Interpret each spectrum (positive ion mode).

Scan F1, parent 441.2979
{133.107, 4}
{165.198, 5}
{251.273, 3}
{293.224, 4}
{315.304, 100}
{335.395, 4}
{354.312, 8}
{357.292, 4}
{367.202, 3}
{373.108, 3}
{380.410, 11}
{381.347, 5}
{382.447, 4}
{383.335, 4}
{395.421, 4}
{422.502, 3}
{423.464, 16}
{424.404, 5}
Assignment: Best ion formula, uncertain: C26H42NaO4+. Retention 13.7 min.
Candidates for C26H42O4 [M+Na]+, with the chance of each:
Diisononyl phthalate, CC(C)CCCCCCOC(=O)c1ccccc1C(=O)OCCCCCCC(C)C 0.09
Maxacalcitol, C=C1C(=CC=C2CCCC3(C)C2CCC3C(C)OCCC(C)(C)O)CC(O)CC1O 0.05
Octyl decyl phthalate, CCCCCCCCCCOC(=O)c1ccccc1C(=O)OCCCCCCCC 0.03
not listed 0.83
Assigned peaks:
315.304: C23H39+

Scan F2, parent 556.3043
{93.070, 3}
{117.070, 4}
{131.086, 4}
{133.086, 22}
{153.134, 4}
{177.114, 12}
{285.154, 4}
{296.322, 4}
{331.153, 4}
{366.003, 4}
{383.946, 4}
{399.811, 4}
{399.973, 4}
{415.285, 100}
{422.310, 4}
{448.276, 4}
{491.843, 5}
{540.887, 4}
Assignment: Precursor loses C2H8NO4P to 415.285. Small ions: 133.086 C6H13O3+. Often a marker: 133.086 (polyethylene glycol unit); isomers are possible. No confident formula. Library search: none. Retention 7.3 min.

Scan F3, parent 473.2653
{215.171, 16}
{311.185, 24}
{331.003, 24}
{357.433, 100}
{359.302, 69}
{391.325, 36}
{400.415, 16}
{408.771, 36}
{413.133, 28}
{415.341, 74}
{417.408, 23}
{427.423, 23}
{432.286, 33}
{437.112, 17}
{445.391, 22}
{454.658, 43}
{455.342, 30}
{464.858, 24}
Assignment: Best ion formula, uncertain: C26H37N2O6+. This scan alone may not settle the call. Some main peaks are unassigned, so the spectrum may be mixed. Retention 5.2 min.

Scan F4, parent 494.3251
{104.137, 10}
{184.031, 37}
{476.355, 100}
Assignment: Best ion formula, uncertain: C24H49NO7P+. Some main peaks are unassigned, so the spectrum may be mixed. Retention 6.8 min.

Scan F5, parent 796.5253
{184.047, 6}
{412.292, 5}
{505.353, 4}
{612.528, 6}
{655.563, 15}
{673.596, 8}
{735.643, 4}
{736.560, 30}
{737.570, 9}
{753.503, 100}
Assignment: Composition C45H76NNaO7P+; not identified further. This scan alone may not settle the call. Retention 20.0 min.

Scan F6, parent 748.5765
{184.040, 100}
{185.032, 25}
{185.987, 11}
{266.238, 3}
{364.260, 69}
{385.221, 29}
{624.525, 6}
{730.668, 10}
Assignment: Ranked ion formulas (unconfirmed): C41H84NO6P2+, score 0.53. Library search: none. Retention 19.7 min.

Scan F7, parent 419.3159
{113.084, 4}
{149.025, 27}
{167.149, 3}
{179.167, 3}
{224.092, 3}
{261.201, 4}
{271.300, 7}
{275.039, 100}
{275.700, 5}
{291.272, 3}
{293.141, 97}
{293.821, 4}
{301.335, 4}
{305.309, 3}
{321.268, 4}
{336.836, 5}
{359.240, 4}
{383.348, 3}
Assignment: Best ion formula, uncertain: C26H43O4+. This scan alone may not settle the call. Some main peaks are unassigned, so the spectrum may be mixed. Retention 13.4 min.

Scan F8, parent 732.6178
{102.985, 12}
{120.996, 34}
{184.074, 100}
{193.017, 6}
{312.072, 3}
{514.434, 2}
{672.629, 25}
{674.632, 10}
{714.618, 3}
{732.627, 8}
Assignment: Ranked ion formulas (unconfirmed): C42H86NO6S+, score 0.09. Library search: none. Retention 25.5 min.

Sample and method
Sample origin: Homo sapiens
MS platform: LTQ Orbitrap Velos
Strain: HEK293T
Material: cells
Time: 48 h
Treatment: viral protein NSP10 plasmid
Study: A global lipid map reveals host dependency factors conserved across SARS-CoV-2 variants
